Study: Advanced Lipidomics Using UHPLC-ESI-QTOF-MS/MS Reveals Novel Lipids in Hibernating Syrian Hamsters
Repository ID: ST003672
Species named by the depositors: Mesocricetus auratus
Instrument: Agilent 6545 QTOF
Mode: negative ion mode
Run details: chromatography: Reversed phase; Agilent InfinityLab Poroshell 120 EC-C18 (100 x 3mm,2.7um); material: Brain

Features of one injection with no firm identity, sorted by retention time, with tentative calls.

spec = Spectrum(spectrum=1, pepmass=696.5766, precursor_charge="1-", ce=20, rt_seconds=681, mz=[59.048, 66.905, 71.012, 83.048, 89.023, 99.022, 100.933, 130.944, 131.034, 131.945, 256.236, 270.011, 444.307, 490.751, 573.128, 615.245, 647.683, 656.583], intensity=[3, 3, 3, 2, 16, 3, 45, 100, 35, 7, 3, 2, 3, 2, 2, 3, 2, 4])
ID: Best ion formula, uncertain: C41H78NO7-. This ion alone may not settle the call. Some main peaks are unassigned, so the spectrum may be mixed. The spectrum may be mixed.

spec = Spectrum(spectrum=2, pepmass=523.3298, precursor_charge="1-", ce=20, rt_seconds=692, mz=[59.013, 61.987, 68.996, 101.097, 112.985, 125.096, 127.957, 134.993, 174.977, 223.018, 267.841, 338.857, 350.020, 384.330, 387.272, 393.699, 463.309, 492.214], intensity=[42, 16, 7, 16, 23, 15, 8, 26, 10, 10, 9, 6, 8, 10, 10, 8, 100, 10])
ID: Losses from the precursor: C2H4O2 to 463.309. Low-mass fragments fit 59.013 C2H3O2-. The spectrum may be mixed.

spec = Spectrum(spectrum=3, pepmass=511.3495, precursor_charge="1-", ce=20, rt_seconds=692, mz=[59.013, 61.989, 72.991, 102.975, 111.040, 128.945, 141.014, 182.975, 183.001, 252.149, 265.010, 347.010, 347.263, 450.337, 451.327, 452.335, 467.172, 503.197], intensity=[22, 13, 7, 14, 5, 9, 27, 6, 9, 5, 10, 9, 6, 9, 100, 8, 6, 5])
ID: Losses from the precursor: C2H4O2 to 451.327. Low-mass fragments fit 72.991 C2HO3-, 59.013 C2H3O2-. Ranked ion formulas (unconfirmed): C24H52N2O7P- (73% of fragment height).
